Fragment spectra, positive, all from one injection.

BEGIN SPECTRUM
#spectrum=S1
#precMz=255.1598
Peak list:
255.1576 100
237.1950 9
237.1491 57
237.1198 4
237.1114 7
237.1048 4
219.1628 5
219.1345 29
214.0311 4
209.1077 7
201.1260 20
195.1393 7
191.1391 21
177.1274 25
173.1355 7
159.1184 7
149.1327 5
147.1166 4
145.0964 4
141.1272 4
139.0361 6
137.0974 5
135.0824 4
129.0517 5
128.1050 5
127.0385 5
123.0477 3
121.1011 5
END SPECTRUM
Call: Likely formula C14H22O4 ([M+H]+, ion C14H23O4+). RT 15.2 min.

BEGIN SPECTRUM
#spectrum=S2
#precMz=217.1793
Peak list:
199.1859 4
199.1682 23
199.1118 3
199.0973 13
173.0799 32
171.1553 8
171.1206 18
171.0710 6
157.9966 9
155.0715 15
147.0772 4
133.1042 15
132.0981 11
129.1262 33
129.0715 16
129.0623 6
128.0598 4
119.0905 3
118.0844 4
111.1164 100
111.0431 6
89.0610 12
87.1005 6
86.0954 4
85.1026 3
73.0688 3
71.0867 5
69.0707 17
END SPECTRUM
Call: Likely formula C12H24O3 ([M+H]+, ion C12H25O3+). RT 15.1 min.

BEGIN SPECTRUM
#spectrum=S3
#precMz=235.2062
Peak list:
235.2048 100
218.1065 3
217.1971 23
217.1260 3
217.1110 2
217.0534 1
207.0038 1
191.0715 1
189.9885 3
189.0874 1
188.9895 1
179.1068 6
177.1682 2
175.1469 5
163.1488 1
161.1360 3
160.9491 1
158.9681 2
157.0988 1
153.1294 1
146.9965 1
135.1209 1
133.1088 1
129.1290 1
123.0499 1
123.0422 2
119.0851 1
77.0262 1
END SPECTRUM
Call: Tentative composition C16H27O+. RT 15.1 min.

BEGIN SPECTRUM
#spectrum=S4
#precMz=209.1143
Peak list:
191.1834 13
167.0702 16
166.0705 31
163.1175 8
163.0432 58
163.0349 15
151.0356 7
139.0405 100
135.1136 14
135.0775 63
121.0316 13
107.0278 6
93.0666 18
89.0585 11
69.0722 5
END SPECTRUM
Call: Mass differences fit C2H2O3 to 135.1136. Fragments with one fitting formula: 89.0585 C4H9O2+. RT 15.1 min.

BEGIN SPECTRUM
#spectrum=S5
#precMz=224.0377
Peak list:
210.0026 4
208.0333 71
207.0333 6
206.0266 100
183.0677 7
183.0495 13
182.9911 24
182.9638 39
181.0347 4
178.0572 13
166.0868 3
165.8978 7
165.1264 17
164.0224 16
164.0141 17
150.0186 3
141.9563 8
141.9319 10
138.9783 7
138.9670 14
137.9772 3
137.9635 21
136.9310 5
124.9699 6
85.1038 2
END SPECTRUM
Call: Tentative composition C10H10NO3S+. The call may need more than this one scan. RT 15.2 min.

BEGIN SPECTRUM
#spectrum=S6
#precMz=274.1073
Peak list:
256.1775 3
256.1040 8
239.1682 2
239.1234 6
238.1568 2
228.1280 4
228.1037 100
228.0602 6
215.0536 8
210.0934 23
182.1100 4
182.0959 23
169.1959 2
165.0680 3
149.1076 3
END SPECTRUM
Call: Likely formula C15H15NO4 ([M+H]+, ion C15H16NO4+). RT 15.2 min.
Peak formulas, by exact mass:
- 182.0959 C13H12N+ loss of C2H4O4
- 210.0934 C14H12NO+ loss of CH2O2 + H2O
- 228.1037 C14H14NO2+ loss of CH2O2

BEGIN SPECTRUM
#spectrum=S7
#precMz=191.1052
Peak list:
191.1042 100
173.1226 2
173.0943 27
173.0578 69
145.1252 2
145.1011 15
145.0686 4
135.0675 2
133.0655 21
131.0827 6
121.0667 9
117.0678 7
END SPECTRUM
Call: Tentative composition C10H16NaO2+. This ion alone may not settle the call. RT 15.2 min.

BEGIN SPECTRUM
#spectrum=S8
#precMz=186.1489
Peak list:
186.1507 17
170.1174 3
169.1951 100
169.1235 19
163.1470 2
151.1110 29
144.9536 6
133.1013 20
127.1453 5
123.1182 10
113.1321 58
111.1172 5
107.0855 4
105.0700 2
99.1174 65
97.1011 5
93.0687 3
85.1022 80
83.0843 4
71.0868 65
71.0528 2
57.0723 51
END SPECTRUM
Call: Composition C10H20NO2+; not identified further. RT 15.2 min.
Peak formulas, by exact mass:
- 71.0868 C5H11+
- 83.0843 C6H11+
- 85.1022 C6H13+
- 97.1011 C7H13+ loss of C3H7NO2
- 99.1174 C7H15+ loss of C3H5NO2
- 111.1172 C8H15+ loss of C2H5NO2
- 113.1321 C8H17+ loss of C2H3NO2
- 123.1182 C9H15+ loss of CH5NO2
- 133.1013 C10H13+ loss of 2 H2O + NH3
- 151.1110 C10H15O+ loss of H2O + NH3
- 169.1235 C10H17O2+ loss of NH3
- 186.1507 C10H20NO2+ precursor

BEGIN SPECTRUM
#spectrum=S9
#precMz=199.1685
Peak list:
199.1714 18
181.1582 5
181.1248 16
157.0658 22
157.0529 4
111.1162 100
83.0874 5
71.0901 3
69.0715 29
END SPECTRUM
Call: Likely formula C12H22O2 ([M+H]+, ion C12H23O2+). This scan alone may not settle the call. RT 15.1 min.
Candidates, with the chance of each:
- 11% 1-Octen-3-yl butyrate, C=CC(CCCCC)OC(=O)CCC as [M+H]+
- 3% CC(C)C(=O)OCC(C)(C)C(O)C(C)C as [M+H-H2O]+
- 86% other
Peak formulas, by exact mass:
- 111.1162 C8H15+ loss of C4H8O2
- 181.1582 C12H21O+ loss of H2O
- 199.1714 C12H23O2+ precursor

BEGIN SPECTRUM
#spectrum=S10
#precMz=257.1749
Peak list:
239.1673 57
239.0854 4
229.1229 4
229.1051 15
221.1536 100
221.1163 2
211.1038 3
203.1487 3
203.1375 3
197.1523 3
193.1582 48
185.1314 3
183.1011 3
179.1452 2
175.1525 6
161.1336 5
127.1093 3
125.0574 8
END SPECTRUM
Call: Tentative composition C14H25O4+. This ion alone may not settle the call. RT 15.1 min.
Peak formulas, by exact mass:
- 161.1336 C12H17+ loss of C2H8O4
- 193.1582 C13H21O+ loss of CH2O2 + H2O
- 221.1536 C14H21O2+ loss of 2 H2O

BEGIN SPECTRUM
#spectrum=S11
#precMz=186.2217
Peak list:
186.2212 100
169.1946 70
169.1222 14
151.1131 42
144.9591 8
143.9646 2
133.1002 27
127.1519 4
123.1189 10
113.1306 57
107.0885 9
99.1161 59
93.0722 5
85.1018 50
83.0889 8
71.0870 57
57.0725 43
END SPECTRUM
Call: Composition C12H28N+; not identified further. RT 15.2 min.

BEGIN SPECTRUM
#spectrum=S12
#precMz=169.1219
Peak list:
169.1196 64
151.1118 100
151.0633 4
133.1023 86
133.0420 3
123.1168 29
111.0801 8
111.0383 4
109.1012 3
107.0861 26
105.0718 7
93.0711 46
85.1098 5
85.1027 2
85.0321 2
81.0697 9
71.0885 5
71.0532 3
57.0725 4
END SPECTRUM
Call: Tentative formulas, best first: C10H17O2+, score 0.94. Under C10H17O2+: assigned ions: 151.1118 C10H15O+, 133.1023 C10H13+, 123.1168 C9H15+, 111.0801 C7H11O+, 107.0861 C8H11+, 93.0711 C7H9+, 81.0697 C6H9+. Mass differences fit H2O to 151.1118, CH2O2 to 123.1168. RT 15.2 min.

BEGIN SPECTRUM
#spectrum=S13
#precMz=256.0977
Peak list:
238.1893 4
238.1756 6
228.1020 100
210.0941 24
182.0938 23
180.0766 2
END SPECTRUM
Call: Likely formula C15H13NO3 ([M+H]+, ion C15H14NO3+). RT 15.2 min.
Candidates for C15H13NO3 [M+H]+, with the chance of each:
- 31% O=Cc1ccc2n1C(Cc1ccccc1)C(=O)OC2
- 69% other
Peak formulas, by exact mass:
- 228.1020 C14H14NO2+ loss of CO

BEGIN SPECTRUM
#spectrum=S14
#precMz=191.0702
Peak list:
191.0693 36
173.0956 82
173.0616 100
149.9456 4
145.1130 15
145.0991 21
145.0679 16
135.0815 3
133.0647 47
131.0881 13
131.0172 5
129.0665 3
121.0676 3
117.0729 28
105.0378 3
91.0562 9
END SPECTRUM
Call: Tentative composition C11H11O3+. This ion alone may not settle the call. RT 15.2 min.

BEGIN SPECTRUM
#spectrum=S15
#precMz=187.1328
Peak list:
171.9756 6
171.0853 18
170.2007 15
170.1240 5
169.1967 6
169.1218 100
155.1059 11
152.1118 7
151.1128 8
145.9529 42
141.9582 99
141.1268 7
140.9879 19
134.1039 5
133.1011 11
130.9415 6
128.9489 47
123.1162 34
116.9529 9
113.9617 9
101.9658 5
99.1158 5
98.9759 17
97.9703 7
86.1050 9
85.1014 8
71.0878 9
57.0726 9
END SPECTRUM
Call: Likely formula C10H18O3 ([M+H]+, ion C10H19O3+). RT 15.1 min.

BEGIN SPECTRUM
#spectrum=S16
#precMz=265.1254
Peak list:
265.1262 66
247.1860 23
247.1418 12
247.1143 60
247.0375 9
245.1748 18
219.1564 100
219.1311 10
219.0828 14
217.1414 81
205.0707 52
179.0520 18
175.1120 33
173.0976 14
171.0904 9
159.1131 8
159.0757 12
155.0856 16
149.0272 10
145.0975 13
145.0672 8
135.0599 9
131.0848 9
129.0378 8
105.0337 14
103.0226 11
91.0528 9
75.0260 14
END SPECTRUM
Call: Mass differences fit H2O to 247.1143, C2H6O to 219.0828. RT 15.1 min.

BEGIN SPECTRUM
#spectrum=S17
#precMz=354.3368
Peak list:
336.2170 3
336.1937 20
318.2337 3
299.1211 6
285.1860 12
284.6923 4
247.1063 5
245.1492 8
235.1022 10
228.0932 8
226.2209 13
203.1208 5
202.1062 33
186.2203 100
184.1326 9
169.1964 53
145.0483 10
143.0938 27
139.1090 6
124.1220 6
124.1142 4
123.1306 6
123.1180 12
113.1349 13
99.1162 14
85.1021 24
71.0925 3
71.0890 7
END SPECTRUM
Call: Composition C22H44NO2+; not identified further. RT 15.2 min.

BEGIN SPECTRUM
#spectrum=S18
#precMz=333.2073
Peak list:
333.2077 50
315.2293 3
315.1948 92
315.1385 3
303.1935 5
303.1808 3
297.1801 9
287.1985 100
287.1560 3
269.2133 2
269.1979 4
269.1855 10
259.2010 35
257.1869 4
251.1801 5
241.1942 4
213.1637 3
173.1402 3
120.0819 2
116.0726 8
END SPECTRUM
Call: Composition C20H29O4+; not identified further. This scan alone may not settle the call. RT 15.2 min.

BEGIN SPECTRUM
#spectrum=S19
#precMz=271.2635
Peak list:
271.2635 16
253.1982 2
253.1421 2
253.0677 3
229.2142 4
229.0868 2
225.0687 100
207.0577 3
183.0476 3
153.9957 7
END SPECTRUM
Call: Tentative composition C17H35O2+. Much of the strong signal is not assigned to this ion. RT 15.2 min.

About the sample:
Sample origin: Aspergillus sydowii
Mass spectrometer: TripleTOF 5600
Run details: time: 4 days; method: TripleTOF 5600+ positive, Phenyl-Hexyl nanoLC; strain: EXF-12860; material: culture supernatant; treatment: 1 M NaCl (optimal)
Dataset: Untargeted Metabolomics of cell-free extracts from Aspergillus sydowii grown under low- and high-salt conditions
